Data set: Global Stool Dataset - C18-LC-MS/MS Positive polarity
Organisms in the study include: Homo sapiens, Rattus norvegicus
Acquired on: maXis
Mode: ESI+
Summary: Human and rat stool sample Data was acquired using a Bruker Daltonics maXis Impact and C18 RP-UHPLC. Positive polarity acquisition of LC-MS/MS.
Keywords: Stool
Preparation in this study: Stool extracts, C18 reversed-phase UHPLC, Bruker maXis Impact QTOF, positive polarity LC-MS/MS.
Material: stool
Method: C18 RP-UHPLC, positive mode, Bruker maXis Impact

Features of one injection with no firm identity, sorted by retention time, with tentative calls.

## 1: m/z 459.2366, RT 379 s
Abundant (20-100%): 145.0642 [C10H9O+]	145.1015	157.1004 [C12H13+]	159.0792 [C11H11O+]	166.0863	169.1025	171.0791 [C12H11O+]	171.1152 [C13H15+]	173.0958 [C12H13O+]	185.0942 [C13H13O+]	187.1063	197.0955 [C14H13O+]	211.1114 [C15H15O+]	213.0899 [C14H13O2+]	223.1111 [C16H15O+]	225.1277	237.1262 [C17H17O+]	251.1402	253.1171	263.1443	267.1374 [C18H19O2+]	297.1461 [C19H21O3+]	305.1513	309.1441	355.1172	379.2267 [C25H31O3+]	389.2084	407.2209.
Result: Best ion formula, uncertain: C26H35O7+. (p = 0.84)

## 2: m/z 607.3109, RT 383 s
Abundant (20-100%): 148.0753 [C9H10NO+]	166.0856 [C9H12NO2+]	273.1582 [C16H21N2O2+]	291.1696 [C16H23N2O3+]. Less abundant (5-20%): 167.0896	168.1000	180.1011 [C10H14NO2+]	274.1609	292.1729	303.1679 [C17H23N2O3+]	482.2263 [C26H32N3O6+]. Low abundance (0-5%): 106.0646	124.0746	149.0789	150.0918	181.1027	192.0632	231.1489	275.1737	287.1360	293.1839	305.1493	357.1437 [C19H21N2O5+]	359.1581	411.1967	412.1983	464.2151	607.3059 [C33H43N4O7+ (precursor)].
Result: C33H43N4O7+; most likely C33H42N4O7 as [M+H]+. No structure assigned. Likely class: Tetrapyrroles and derivatives. (p = 0.71)

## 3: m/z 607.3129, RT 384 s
Abundant (20-100%): 148.0755 [C9H10NO+]	166.0859 [C9H12NO2+]	273.1584 [C16H21N2O2+]	291.1697 [C16H23N2O3+]. Less abundant (5-20%): 167.0885	180.1022	292.1733	357.1424 [C19H21N2O5+]	482.2296 [C31H32NO4+]. Low abundance (0-5%): 106.0647	149.0789	150.0888	168.1000	231.1474	274.1625	275.1740	293.1829	299.1393	301.1541	305.1518	341.1493	358.1496	359.1582	411.1977	464.2145	483.2340	484.2365	607.3096 [C33H43N4O7+ (precursor)].
Result: C33H43N4O7+; most likely C33H42N4O7 as [M+H]+. No structure assigned. Likely class: Tetrapyrroles and derivatives. (p = 0.72)

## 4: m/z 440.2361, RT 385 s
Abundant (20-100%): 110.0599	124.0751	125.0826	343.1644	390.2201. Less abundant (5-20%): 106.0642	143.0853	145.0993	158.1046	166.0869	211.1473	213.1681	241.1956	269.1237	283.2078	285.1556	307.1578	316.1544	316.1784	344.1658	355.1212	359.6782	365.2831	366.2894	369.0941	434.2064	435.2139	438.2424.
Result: By mass alone: 143.0853 C11H11+, 124.0751 C7H10NO+, 110.0599 C6H8NO+, 106.0642 C7H8N+. No formula scored well. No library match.

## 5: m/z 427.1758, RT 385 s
Abundant (20-100%): 299.0536 [C16H11O6+]	311.0911 [C18H15O5+]	353.1019 [C20H17O6+]	354.1055	371.1126 [C20H19O7+]	372.1153	427.1747 [C24H27O7+ (precursor)]. Less abundant (5-20%): 272.0660	300.0586	312.0935	313.0693 [C17H13O6+]	320.0674	321.0731	322.0797	335.0902	338.0785	355.1133	409.1639 [C24H25O6+]. Low abundance (0-5%): 271.0578 [C15H11O5+]	285.0384	293.0787	295.0593	310.0829	323.0546	325.1063	336.0940	339.0824	373.1176.
Result: C24H27O7+; most likely C24H26O7 as [M+H]+. No structure assigned. Likely class: Benzopyrans. (p = 0.79)

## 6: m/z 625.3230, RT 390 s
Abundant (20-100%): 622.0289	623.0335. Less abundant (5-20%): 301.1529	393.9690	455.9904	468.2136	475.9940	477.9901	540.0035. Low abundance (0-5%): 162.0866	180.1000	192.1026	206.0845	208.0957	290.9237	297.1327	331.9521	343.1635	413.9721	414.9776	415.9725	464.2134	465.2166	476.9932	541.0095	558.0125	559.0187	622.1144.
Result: Best ion formula, uncertain: C33H45N4O8+. The call may need more than this one scan. Some main peaks are unassigned, so the spectrum may be mixed.

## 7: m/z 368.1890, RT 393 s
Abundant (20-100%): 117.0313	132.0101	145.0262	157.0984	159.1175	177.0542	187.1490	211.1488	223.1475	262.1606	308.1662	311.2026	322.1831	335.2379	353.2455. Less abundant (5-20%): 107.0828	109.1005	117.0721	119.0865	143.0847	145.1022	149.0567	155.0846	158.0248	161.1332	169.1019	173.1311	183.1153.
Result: Best ion formula, uncertain: C19H30NO4S+.

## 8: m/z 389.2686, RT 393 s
Abundant (20-100%): 133.1007 [C10H13+]	143.0845 [C11H11+]	145.1001 [C11H13+]	157.1004 [C12H13+]	159.1165 [C12H15+]	171.1160 [C13H15+]	183.1167 [C14H15+]	185.1320 [C14H17+]	197.1319 [C15H17+]	199.1471 [C15H19+]	209.1317 [C16H17+]	211.1472 [C16H19+]	225.1625 [C17H21+]	227.1429 [C16H19O+]	235.1474	245.1522 [C16H21O2+]	311.1995 [C21H27O2+]	317.2251 [C24H29+]	335.2359 [C24H31O+]	353.2477	354.2500	371.2570 [C24H35O3+]. Less abundant (5-20%): 169.1007 [C13H13+]	175.1111 [C12H15O+]	243.1367 [C16H19O2+]	253.1575	271.1683 [C18H23O2+]	336.2392.
Result: The ion is C24H37O4+. Likely class: Steroids and steroid derivatives. (p = 1.00)

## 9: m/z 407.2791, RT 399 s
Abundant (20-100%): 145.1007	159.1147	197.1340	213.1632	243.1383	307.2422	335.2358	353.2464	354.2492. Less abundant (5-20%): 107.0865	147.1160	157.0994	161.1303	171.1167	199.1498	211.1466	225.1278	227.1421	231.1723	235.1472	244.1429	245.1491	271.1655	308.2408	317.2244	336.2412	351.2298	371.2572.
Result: Tentatively 3-alpha-7-beta-12-keto, CC(CCC(=O)O)C1CCC2C3C(O)CC4CC(O)CCC4(C)C3CC(=O)C12C (C24H38O5, [M+H]+).

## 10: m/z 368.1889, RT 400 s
Abundant (20-100%): 119.0872	132.0108 [C4H6NO2S+]	145.0280 [C9H5O2+]	177.0531 [C10H9O3+]	262.1621 [C16H24NS+]	308.1675 [C17H26NO2S+]	322.1835 [C18H28NO2S+]	368.1884 [C19H30NO4S+ (precursor)]. Less abundant (5-20%): 95.0846 [C7H11+]	108.0835	111.0258 [C6H7S+]	116.0705 [C5H10NO2+]	117.0700 [C9H9+]	131.0179	131.0840 [C10H11+]	133.1001 [C10H13+]	145.1003 [C11H13+]	146.0274	147.1151	151.0538 [C12H7+]	158.0233	159.1155 [C12H15+]	160.0388 [C9H6NO2+]	161.1302	187.1455	192.0331	219.1204	309.1720.
Result: C19H30NO4S+; most likely C19H29NO4S as [M+H]+. No structure assigned. (p = 0.87)

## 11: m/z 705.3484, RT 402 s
Abundant (20-100%): 290.1012 [C15H16NO5+]	292.1170 [C15H18NO5+]	343.1658 [C22H21N3O+•]	415.1845 [C22H27N2O6+]	454.1731 [C27H24N3O4+]	455.1787 [C24H27N2O7+]	456.1863 [C24H28N2O7+•]	578.2485	579.2514	580.2659 [C36H38NO6+]	581.2678	703.3265	705.3480 [C38H49N4O9+ (precursor)]. Less abundant (5-20%): 166.0853 [C9H12NO2+]	206.0774	288.0890	291.1047	293.1172 [C19H17O3+]	381.1415 [C21H21N2O5+]	382.1508	411.1668 [C26H23N2O3+]	437.1682 [C24H25N2O6+]	438.1760	453.1651 [C24H25N2O7+]	457.1948 [C24H29N2O7+]	582.2738	583.2748	591.3143 [C33H43N4O6+].
Result: Best ion formula, uncertain: C38H49N4O9+. Another ion of the same compound would help confirm this. (p = 0.65)

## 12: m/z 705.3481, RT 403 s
Abundant (20-100%): 290.1018 [C15H16NO5+]	291.1066	292.1172 [C15H18NO5+]	343.1606 [C14H23N4O6+]	415.1863	455.1801 [C24H27N2O7+]	456.1884 [C27H26N3O4+]	578.2516 [C36H36NO6+]	580.2646	581.2692	705.3500. Less abundant (5-20%): 293.1217	344.1647 [C11H26N3O9+]	353.1503	381.1441 [C21H21N2O5+]	411.1893 [C23H27N2O5+]	416.1887	417.1927	437.1710	453.1686 [C29H25O5+]	454.1730 [C27H24N3O4+]	457.1895	562.2516 [C31H36N3O7+]	579.2559	582.2780 [C31H40N3O8+]	591.3105 [C30H45N3O9+•]	592.3216	703.3441.
Result: Best ion formula, uncertain: C38H49N4O9+. Another ion of the same compound would help confirm this. (p = 0.69)

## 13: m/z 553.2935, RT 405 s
Abundant (20-100%): 144.1005 [C7H14NO2+]	145.1003 [C11H13+]	274.1125 [C15H18N2OS+•]	331.1882 [C20H27O4+]	553.2946 [C28H45N2O7S+ (precursor)]. Less abundant (5-20%): 117.0678	119.0840	120.0785	122.0278	130.0850 [C6H12NO2+]	131.0851 [C10H11+]	147.1134	161.1309 [C12H17+]	164.0369 [C5H10NO3S+]	166.0844	183.0637 [C9H11O4+]	187.1480 [C14H19+]	201.1574	211.1508 [C13H23S+]	229.1561	243.1485 [C15H19N2O+]	392.2755	411.2234 [C21H33NO7+•]	424.2392 [C27H36O2S+•]	430.2311 [C25H34O6+•]	447.2429 [C25H37NO4S+•]	527.2034	529.2059.
Result: Best ion formula, uncertain: C28H45N2O7S+. Another ion of the same compound would help confirm this. (p = 0.52)

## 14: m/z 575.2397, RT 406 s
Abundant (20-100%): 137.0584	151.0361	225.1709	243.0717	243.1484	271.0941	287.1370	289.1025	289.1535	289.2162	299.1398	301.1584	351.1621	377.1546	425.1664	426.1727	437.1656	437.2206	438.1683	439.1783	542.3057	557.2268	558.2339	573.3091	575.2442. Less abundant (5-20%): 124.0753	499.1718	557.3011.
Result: Precursor loses H2O to 557.2268. By mass alone: 124.0753 C7H10NO+. No formula scored well. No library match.

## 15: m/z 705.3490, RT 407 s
Abundant (20-100%): 290.0986	291.1070	292.1189 [C18H16N2O2+•]	293.1173 [C19H17O3+]	343.1638 [C19H23N2O4+]	344.1686	415.1853 [C22H27N2O6+]	455.1797 [C24H27N2O7+]	456.1851	580.2644	581.2653	591.3163 [C33H43N4O6+]	592.3219	705.3478 [C38H49N4O9+ (precursor)]. Less abundant (5-20%): 166.0875	206.0799 [C11H12NO3+]	294.1201	416.1866	437.1699 [C24H25N2O6+]	453.1703	454.1724 [C27H24N3O4+]	457.1946 [C24H29N2O7+]	466.2313 [C26H32N3O5+]	467.2390	508.2414 [C28H34N3O6+]	578.2521 [C36H36NO6+]	582.2659	593.3259.
Result: Best ion formula, uncertain: C38H49N4O9+. Another ion of the same compound would help confirm this. (p = 0.68)

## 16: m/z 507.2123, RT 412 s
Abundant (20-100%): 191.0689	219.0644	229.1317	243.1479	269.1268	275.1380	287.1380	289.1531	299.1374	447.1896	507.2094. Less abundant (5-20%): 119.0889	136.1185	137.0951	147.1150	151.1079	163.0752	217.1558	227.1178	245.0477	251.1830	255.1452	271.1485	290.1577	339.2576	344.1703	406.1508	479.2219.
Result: Precursor loses C2H4O2 to 447.1896. Tentative formulas, best first: C28H31N2O7+ 0.25. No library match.

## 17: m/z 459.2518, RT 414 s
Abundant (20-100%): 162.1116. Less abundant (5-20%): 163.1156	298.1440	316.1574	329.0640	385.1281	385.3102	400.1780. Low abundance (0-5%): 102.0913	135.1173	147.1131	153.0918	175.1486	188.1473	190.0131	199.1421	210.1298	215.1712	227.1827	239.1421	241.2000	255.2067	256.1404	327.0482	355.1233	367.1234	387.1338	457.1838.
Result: Precursor loses C3H9N to 400.1780. By mass alone: 162.1116 C7H16NO3+. No formula scored well. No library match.

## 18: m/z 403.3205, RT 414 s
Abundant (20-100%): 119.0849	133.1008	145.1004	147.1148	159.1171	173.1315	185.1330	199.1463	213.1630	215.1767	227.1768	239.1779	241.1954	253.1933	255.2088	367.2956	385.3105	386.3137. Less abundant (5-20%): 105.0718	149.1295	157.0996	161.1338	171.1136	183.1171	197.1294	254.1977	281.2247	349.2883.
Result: The ion is C26H43O3+. A better scan would help confirm this.

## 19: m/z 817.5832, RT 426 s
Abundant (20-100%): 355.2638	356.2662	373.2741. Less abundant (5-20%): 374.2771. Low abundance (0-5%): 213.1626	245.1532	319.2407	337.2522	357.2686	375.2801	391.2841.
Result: The ion is C48H81O10+. A better scan would help confirm this.
